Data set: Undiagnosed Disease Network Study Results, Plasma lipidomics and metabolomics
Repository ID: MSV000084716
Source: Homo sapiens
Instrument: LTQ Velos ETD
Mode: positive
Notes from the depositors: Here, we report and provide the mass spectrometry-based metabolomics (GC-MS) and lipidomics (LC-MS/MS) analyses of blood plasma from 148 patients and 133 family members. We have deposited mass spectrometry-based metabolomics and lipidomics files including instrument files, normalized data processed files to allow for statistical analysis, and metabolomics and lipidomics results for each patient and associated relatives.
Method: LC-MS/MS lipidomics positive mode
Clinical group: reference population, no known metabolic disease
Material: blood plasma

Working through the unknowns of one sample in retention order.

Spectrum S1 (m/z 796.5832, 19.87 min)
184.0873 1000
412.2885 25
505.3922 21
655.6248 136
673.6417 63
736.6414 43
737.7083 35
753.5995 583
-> Tentative composition C45H83NO8P+. Class: Glycerophospholipids. This scan alone may not settle the call.
Peaks:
- 184.0873 = C13H12O+•

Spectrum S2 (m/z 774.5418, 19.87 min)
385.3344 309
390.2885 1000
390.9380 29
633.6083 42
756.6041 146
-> Ion formula C45H77NO7P+; adduct and structure open. Class: Glycerophospholipids. This scan alone may not settle the call.
Peaks:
- 385.3344 = C26H43NO+•

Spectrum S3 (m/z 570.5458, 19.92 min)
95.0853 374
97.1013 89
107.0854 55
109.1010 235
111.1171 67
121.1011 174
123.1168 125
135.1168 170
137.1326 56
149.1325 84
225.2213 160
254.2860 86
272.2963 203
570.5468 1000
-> Fragments with one fitting formula: 149.1325 C11H17+, 137.1326 C10H17+, 135.1168 C10H15+, 123.1168 C9H15+, 121.1011 C9H13+, 111.1171 C8H15+, 109.1010 C8H13+, 107.0854 C8H11+, 97.1013 C7H13+, 95.0853 C7H11+. No confident formula. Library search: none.

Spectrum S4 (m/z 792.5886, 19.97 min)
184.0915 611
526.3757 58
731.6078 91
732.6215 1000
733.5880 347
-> Tentative composition C46H83NO7P+. Much of the strong signal is not assigned to this ion.

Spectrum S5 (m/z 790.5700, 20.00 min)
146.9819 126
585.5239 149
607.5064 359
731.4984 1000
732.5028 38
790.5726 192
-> C44H82NNaO7P+; most likely C44H82NO7P as [M+Na]+. No structure assigned.
Peaks:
- 146.9819 = C2H5NaO4P+
- 731.4984 = C41H73NaO7P+ loss of C3H9N
- 790.5726 = C44H82NNaO7P+ (precursor)

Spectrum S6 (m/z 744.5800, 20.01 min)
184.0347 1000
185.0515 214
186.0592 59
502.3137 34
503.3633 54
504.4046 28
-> Tentative composition C42H81NO7P+. The selected precursor is its M+2 isotope peak.

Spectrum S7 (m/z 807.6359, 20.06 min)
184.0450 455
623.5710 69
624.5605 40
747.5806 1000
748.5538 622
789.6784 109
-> Tentative composition C47H88N2O6P+. This scan alone may not settle the call.

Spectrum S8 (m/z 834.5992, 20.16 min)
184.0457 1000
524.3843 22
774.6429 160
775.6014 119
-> Tentative composition C48H85NO8P+. This scan alone may not settle the call.

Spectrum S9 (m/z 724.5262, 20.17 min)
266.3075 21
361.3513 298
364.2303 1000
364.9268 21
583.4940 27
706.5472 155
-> Tentative composition C41H75NO7P+. Class: Glycerophospholipids. This scan alone may not settle the call.

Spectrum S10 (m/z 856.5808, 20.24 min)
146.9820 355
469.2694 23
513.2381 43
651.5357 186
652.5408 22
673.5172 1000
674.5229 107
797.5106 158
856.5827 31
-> A weak lead: PC 40:6, C48H84NO8P, [M+Na]+.
Peaks:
- 146.9820 = C2H5NaO4P+
- 513.2381 = C27H39NaO6P+
- 651.5357 = C43H71O4+
- 797.5106 = C45H75NaO8P+ loss of C3H9N
- 856.5827 = C48H84NNaO8P+ (precursor)

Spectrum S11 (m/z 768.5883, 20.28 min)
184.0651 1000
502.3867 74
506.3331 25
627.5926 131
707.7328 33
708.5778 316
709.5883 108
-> A weak lead: PC 36:2, C44H84NO8P, [M+H-H2O]+.
Peaks:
- 709.5883 = C43H82O5P+ loss of CHNO2

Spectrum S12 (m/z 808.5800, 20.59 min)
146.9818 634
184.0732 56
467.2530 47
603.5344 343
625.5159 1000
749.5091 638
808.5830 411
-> Tentative composition C44H84NNaO8P+. Class: Glycerophospholipids.
Peaks:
- 146.9818 = C2H5NaO4P+
- 467.2530 = C23H41NaO6P+
- 749.5091 = C41H75NaO8P+ loss of C3H9N
- 808.5830 = C44H84NNaO8P+ (precursor)

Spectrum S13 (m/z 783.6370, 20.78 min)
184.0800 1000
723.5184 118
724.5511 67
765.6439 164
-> Tentative composition C45H88N2O6P+. This scan alone may not settle the call.

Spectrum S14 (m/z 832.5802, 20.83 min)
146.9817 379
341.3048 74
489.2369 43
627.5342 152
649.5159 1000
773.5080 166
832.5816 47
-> A weak lead: PC 38:4, C46H84NO8P, [M+Na]+.
Peaks:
- 146.9817 = C2H5NaO4P+
- 341.3048 = C21H41O3+
- 489.2369 = C25H39NaO6P+
- 773.5080 = C43H75NaO8P+ loss of C3H9N
- 832.5816 = C46H84NNaO8P+ (precursor)

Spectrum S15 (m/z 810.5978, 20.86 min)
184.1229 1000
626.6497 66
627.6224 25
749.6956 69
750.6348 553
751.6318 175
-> Tentative composition C46H85NO8P+.

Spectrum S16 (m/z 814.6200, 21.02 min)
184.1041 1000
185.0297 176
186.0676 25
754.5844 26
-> Tentative composition C46H87NO8P+. The selected precursor is its M+2 isotope peak.

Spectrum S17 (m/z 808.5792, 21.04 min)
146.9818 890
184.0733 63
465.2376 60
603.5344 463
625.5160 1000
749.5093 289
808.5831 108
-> C44H84NNaO8P+; most likely C44H84NO8P as [M+Na]+. No structure assigned. Class: Glycerophospholipids.
Peaks:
- 146.9818 = C2H5NaO4P+
- 465.2376 = C23H39NaO6P+
- 749.5093 = C41H75NaO8P+ loss of C3H9N
- 808.5831 = C44H84NNaO8P+ (precursor)

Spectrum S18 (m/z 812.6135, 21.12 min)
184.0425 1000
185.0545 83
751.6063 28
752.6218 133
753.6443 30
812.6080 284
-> Tentative composition C46H87NO8P+. This scan alone may not settle the call.

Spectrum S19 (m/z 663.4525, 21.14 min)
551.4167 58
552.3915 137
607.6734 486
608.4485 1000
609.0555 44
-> Ion formula C42H64O4P+; adduct and structure open. This scan alone may not settle the call. Much of the strong signal is not assigned to this ion.

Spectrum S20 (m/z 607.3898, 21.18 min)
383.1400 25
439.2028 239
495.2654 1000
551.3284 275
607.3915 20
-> C38H56O4P+; most likely C38H55O4P as [M+H]+. No structure assigned. Class: Organic phosphoric acids and derivatives.
Candidates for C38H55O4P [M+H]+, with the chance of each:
- CC(C)(C)c1ccc(OP(=O)(Oc2ccc(C(C)(C)C)cc2C(C)(C)C)Oc2ccc(C(C)(C)C)cc2C(C)(C)C)cc1 (in silico): 16%
- (2-tert-butylphenyl) bis(2,4-ditert-butylphenyl) phosphate, CC(C)(C)c1ccc(OP(=O)(Oc2ccccc2C(C)(C)C)Oc2ccc(C(C)(C)C)cc2C(C)(C)C)c(C(C)(C)C)c1: 4%
- something else: 80%
Peaks:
- 439.2028 = C26H32O4P+ loss of C12H24
- 495.2654 = C30H40O4P+ loss of C8H16
- 551.3284 = C34H48O4P+ loss of C4H8
- 607.3915 = C38H56O4P+ (precursor)

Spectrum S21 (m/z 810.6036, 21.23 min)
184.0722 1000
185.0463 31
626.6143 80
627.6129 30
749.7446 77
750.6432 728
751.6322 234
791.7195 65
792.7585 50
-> C46H85NO8P+; most likely C46H84NO8P as [M+H]+. No structure assigned. Class: Glycerophospholipids.
Peaks:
- 184.0722 = C5H15NO4P+

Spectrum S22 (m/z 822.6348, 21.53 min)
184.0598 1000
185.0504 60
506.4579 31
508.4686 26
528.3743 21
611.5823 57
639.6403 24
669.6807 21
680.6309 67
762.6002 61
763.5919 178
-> C48H89NO7P+; most likely C48H88NO7P as [M+H]+. No structure assigned. This scan alone may not settle the call.
Peaks:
- 184.0598 = C8H10NO4+

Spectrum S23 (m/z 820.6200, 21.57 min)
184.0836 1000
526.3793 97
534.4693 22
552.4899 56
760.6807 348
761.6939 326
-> Tentative composition C48H87NO7P+. Much of the strong signal is not assigned to this ion.

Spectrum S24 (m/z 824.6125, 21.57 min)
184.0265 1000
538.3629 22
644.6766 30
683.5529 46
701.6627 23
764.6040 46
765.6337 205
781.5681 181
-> Ion formula C47H87NO8P+; adduct and structure open. This scan alone may not settle the call. Much of the strong signal is not assigned to this ion.

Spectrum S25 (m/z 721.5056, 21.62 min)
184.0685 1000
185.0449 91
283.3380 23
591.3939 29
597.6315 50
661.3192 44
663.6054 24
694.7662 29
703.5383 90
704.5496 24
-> Tentative composition C38H73O12+. This scan alone may not settle the call. Much of the strong signal is not assigned to this ion.

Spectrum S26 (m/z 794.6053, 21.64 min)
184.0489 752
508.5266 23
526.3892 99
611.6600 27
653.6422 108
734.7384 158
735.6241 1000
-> Tentative composition C46H85NO7P+. This scan alone may not settle the call. Much of the strong signal is not assigned to this ion.

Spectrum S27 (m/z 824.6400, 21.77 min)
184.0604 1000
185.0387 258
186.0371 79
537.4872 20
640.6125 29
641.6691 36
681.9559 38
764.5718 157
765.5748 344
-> A weak lead: PC O-40:5, C48H88NO7P, [M+H]+. The selected precursor is its M+2 isotope peak.

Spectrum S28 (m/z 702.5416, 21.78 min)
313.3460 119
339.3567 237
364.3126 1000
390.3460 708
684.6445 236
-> Tentative composition C39H77NO7P+. This scan alone may not settle the call.

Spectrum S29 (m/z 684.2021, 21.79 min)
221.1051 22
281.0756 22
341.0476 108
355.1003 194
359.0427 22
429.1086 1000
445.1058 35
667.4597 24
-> Reads as siloxane background ion. This scan alone may not settle the call.
